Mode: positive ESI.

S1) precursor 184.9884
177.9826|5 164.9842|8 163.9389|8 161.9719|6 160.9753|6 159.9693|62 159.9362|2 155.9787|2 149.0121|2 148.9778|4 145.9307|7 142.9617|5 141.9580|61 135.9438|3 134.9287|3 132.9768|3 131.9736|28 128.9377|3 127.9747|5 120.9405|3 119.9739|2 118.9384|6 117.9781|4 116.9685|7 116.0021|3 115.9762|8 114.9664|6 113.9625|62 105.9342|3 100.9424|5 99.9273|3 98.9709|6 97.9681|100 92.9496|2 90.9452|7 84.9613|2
Likely inorganic or metal-containing ion. Confidence 0.80. Eluted at 899 s.

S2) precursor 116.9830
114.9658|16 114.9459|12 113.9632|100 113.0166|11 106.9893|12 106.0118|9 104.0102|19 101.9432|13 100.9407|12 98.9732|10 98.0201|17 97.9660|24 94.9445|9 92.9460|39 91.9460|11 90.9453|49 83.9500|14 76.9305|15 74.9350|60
Likely inorganic or metal-containing ion. Confidence 0.65. Eluted at 899 s.

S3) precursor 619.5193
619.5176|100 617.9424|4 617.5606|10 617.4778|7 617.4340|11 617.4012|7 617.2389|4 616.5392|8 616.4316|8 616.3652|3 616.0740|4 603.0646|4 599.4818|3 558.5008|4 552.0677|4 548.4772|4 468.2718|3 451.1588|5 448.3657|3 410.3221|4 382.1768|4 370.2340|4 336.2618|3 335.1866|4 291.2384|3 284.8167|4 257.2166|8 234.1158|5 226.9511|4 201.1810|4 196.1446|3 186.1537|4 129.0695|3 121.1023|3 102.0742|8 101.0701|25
By mass alone: 129.0695 C10H9+, 101.0701 C4H9N2O+. Eluted at 750 s.

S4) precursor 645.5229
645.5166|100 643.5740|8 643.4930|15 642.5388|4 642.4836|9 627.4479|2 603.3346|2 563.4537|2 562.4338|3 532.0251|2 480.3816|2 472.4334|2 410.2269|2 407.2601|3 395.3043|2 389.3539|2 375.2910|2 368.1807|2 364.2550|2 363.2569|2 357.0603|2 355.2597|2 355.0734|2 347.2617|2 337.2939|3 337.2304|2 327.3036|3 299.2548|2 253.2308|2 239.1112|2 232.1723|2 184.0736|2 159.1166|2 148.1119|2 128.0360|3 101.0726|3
By mass alone: 159.1166 C12H15+, 148.1119 C10H14N+. Eluted at 757 s.

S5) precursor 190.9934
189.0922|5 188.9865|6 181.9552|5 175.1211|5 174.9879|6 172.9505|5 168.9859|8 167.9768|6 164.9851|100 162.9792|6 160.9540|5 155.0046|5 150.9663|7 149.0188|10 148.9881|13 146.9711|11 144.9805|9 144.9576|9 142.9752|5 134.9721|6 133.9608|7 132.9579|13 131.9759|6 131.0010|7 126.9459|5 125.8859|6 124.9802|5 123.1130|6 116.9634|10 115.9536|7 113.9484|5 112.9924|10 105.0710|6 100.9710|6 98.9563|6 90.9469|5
Likely inorganic or metal-containing ion. Confidence 0.65. Eluted at 901 s.

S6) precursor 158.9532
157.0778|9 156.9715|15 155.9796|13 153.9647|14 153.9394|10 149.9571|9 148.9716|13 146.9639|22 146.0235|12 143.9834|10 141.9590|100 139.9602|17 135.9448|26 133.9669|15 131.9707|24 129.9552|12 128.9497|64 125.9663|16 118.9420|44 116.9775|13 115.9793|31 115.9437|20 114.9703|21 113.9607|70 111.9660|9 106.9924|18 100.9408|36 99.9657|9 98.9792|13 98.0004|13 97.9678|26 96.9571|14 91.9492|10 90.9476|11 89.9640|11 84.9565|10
Likely inorganic or metal-containing ion. Confidence 0.65. Eluted at 900 s.

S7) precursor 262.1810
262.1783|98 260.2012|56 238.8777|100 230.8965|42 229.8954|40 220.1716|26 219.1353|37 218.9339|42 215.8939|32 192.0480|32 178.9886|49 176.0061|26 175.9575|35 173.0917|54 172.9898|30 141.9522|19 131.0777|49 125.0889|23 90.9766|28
Ion formula probably C16H24NO2+. This scan alone may not settle the call. Eluted at 832 s.

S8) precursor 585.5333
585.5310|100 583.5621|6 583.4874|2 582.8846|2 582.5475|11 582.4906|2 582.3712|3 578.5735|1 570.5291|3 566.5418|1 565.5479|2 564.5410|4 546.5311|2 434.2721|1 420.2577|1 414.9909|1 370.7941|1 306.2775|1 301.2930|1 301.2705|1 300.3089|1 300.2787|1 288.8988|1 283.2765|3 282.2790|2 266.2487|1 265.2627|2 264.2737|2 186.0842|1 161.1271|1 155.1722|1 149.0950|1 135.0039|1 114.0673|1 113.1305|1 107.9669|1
The ion is C36H70N2NaO2+. This ion alone may not settle the call. Eluted at 809 s.

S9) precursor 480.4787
480.4814|47(precursor) 478.4219|11 478.2767|7 465.4610|7 464.4819|7 464.2200|6 463.4621|19 463.2923|11 462.9122|4 462.4684|100(C31H60NO+ (H2O lost)) 462.3661|8 445.4413|6(C31H57O+ (H2O + NH3 lost)) 444.4575|6(C31H58N+ (2 H2O lost)) 419.1258|7 397.0353|6 353.8209|9 317.2776|9 300.2627|12 280.2638|10(C18H34NO+) 261.1884|6 252.2538|9 252.2278|13 227.2502|8 226.2509|8 216.1061|15 168.0435|9 145.1036|10 87.0991|7
Ion formula probably C31H62NO2+. Confidence 0.61. Eluted at 798 s.

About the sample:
Source: Mus musculus
Acquired on: maXis
Study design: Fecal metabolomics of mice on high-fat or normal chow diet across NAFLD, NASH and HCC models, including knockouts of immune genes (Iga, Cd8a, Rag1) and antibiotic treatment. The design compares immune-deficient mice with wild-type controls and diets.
Sample metadata: time: 11 months; treatment: normal chow diet; extract: ethanol-water (9:1); method: reverse phase C18, ESI positive, maXis Impact HD; health: NASH, adenomas, no IgA; material: feces; antibiotics: none; genotype: Iga knockout; strain: C57Bl/6
Data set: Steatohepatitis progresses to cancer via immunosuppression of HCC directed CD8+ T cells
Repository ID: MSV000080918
